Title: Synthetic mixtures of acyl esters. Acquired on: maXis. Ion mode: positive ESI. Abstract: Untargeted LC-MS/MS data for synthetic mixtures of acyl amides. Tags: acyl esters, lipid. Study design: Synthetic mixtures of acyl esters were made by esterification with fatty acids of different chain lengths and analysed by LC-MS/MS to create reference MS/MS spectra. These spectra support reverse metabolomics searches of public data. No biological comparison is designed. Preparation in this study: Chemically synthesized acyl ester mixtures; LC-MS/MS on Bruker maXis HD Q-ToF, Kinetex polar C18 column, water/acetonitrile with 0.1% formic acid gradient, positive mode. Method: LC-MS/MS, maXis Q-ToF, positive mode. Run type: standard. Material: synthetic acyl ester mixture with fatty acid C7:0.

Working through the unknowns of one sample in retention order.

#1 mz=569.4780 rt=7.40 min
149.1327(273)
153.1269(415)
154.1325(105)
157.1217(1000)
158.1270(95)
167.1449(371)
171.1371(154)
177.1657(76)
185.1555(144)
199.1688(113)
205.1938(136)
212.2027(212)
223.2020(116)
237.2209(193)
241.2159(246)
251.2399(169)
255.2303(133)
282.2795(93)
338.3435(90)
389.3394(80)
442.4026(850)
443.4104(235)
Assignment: Ion C34H65O6+, likely [M+H]+ of C34H64O6; structure open. Likely class: Fatty Acyls.
Assigned peaks: 149.1327 C11H17+ | 153.1269 C10H17O+ | 157.1217 C9H17O2+ | 199.1688 C12H23O2+ | 237.2209 C16H29O+ | 241.2159 C15H29O2+ | 443.4104 C27H55O4+

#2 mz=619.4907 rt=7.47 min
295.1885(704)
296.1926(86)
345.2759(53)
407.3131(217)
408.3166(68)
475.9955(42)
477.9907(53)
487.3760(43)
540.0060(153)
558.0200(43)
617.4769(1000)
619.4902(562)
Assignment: Ion formula probably C36H68NaO6+.

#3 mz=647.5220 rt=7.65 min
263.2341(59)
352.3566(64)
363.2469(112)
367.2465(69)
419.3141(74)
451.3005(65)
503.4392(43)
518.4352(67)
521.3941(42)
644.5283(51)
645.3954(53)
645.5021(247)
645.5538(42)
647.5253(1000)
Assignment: Ion formula probably C38H72NaO6+. This ion alone may not settle the call.

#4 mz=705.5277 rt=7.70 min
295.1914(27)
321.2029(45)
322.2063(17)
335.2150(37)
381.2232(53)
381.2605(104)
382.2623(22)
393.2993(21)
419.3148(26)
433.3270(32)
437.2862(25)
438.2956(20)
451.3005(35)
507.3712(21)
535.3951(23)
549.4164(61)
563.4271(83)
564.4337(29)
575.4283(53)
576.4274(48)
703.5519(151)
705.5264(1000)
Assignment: Ion formula probably C40H74NaO8+.
Assigned peaks: 295.1914 C17H27O4+ | 321.2029 C17H30NaO4+ | 381.2605 C20H38NaO5+ | 437.2862 C23H42NaO6+ | 535.3951 C30H56NaO6+ | 549.4164 C33H57O6+ | 563.4271 C32H60NaO6+ | 575.4283 C33H60NaO6+ | 705.5264 C40H74NaO8+ precursor

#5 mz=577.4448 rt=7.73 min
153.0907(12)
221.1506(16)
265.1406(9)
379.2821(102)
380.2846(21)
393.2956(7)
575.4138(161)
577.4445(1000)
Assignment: Ion C33H62NaO6+, likely [M+Na]+ of C33H62O6; structure open.

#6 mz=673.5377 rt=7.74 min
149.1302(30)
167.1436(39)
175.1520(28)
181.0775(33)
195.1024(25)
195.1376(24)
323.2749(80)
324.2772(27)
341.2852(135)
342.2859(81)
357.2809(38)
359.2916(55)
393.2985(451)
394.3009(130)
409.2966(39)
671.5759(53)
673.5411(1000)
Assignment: Ion formula probably C40H74NaO6+.
Assigned peaks: 167.1436 C11H19O+ | 195.1024 C11H15O3+ | 195.1376 C12H19O2+ | 323.2749 C24H35+ | 341.2852 C24H37O+ | 357.2809 C24H37O2+ | 359.2916 C22H40NaO2+ | 393.2985 C22H42NaO4+ | 409.2966 C24H41O5+ | 673.5411 C40H74NaO6+ precursor

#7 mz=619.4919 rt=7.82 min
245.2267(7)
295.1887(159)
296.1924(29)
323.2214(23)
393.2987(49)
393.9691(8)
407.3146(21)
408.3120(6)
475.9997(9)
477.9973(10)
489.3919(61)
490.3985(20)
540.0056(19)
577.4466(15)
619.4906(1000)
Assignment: Ion formula probably C36H68NaO6+. A better scan would help confirm this.
Assigned peaks: 245.2267 C18H29+ | 295.1887 C15H28NaO4+ | 323.2214 C19H31O4+ | 489.3919 C29H54NaO4+ | 577.4466 C33H62NaO6+ loss of C3H6 | 619.4906 C36H68NaO6+ precursor

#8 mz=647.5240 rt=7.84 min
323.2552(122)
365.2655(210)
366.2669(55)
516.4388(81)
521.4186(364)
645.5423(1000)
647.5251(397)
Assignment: Ion formula probably C38H72NaO6+. A better scan would help confirm this.

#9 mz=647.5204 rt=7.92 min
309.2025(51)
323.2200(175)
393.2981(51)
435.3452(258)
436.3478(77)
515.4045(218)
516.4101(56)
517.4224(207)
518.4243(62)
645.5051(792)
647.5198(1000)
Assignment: Ion formula probably C38H72NaO6+. A better scan would help confirm this.

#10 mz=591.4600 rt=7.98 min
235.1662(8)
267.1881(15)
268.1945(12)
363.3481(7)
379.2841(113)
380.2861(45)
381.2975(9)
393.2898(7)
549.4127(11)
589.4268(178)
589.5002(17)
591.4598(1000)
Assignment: Ion formula probably C34H64NaO6+. A better scan would help confirm this.

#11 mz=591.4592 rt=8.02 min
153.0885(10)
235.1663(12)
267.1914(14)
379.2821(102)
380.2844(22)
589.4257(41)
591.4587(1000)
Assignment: Ion formula probably C34H64NaO6+.
Assigned peaks: 153.0885 C7H14NaO2+ | 235.1663 C13H24NaO2+ | 379.2821 C21H40NaO4+ | 591.4587 C34H64NaO6+ precursor

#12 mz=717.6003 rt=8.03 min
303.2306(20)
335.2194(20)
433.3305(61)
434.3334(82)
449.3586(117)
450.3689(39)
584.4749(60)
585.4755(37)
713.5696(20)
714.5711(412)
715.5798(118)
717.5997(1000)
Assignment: Ion formula probably C43H82NaO6+. A better scan would help confirm this.

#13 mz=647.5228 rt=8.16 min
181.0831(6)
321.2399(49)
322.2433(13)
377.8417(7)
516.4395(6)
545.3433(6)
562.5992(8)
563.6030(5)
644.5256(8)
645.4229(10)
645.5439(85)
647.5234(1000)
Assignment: Ion formula probably C38H72NaO6+.

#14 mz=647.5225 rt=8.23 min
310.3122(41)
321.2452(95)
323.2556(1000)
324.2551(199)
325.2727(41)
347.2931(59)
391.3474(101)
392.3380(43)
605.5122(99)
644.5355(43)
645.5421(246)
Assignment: Ion formula probably C38H72NaO6+. A better scan would help confirm this.
Assigned peaks: 323.2556 C18H36NaO3+ | 347.2931 C21H40NaO2+ | 605.5122 C36H70NaO5+ loss of C2H2O

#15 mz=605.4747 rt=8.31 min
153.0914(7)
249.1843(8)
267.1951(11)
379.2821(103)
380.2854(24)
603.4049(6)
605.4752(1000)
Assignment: Ion formula probably C35H66NaO6+.
Assigned peaks: 153.0914 C9H13O2+ | 249.1843 C16H25O2+ | 267.1951 C16H27O3+ | 379.2821 C21H40NaO4+ | 605.4752 C35H66NaO6+ precursor

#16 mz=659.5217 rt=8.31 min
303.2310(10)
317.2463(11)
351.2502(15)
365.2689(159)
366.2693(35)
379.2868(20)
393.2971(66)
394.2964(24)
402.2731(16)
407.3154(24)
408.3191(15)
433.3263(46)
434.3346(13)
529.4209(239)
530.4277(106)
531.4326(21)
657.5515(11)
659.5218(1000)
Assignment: Ion formula probably C39H72NaO6+. A better scan would help confirm this.
Assigned peaks: 317.2463 C19H34NaO2+ | 351.2502 C19H36NaO4+ | 365.2689 C22H37O4+ | 393.2971 C22H42NaO4+ | 529.4209 C32H58NaO4+ | 659.5218 C39H72NaO6+ precursor

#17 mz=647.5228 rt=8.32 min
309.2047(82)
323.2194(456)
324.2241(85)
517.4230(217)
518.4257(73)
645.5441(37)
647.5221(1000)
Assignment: Ion formula probably C38H72NaO6+.
Assigned peaks: 309.2047 C16H30NaO4+ | 323.2194 C17H32NaO4+ | 517.4230 C31H58NaO4+ | 647.5221 C38H72NaO6+ precursor

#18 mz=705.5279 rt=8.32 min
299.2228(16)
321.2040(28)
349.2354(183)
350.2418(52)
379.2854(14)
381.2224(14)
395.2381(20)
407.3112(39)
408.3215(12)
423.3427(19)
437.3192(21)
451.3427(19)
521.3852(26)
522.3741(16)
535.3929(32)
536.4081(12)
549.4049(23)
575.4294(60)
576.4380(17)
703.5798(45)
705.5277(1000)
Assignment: Ion formula probably C40H74NaO8+. A better scan would help confirm this.
Assigned peaks: 299.2228 C17H31O4+ | 321.2040 C17H30NaO4+ | 349.2354 C19H34NaO4+ | 379.2854 C23H39O4+ | 451.3427 C27H47O5+ | 521.3852 C31H53O6+ | 575.4294 C33H60NaO6+ | 705.5277 C40H74NaO8+ precursor

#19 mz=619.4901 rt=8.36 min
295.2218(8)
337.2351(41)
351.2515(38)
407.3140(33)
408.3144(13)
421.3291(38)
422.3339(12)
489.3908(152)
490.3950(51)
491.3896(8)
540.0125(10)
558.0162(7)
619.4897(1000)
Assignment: Ion formula probably C36H68NaO6+. A better scan would help confirm this.
Assigned peaks: 337.2351 C18H34NaO4+ | 351.2515 C19H36NaO4+ | 407.3140 C23H44NaO4+ | 421.3291 C24H46NaO4+ | 489.3908 C29H54NaO4+ | 619.4897 C36H68NaO6+ precursor

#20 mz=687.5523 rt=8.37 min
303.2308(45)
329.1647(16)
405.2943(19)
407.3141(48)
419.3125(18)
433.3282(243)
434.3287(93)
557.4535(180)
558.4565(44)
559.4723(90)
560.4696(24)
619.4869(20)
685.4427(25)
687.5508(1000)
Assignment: Ion formula probably C41H76NaO6+. A better scan would help confirm this.
Assigned peaks: 407.3141 C23H44NaO4+ | 419.3125 C24H44NaO4+ | 433.3282 C25H46NaO4+ | 557.4535 C34H62NaO4+ | 687.5508 C41H76NaO6+ precursor

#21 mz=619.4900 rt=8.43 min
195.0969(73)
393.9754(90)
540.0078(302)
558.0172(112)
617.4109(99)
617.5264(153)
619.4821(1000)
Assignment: Ion formula probably C36H68NaO6+. A better scan would help confirm this.

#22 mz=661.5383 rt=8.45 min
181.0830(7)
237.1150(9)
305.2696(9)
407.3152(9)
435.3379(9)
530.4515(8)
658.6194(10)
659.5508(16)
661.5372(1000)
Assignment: Ion formula probably C39H74NaO6+. A better scan would help confirm this.
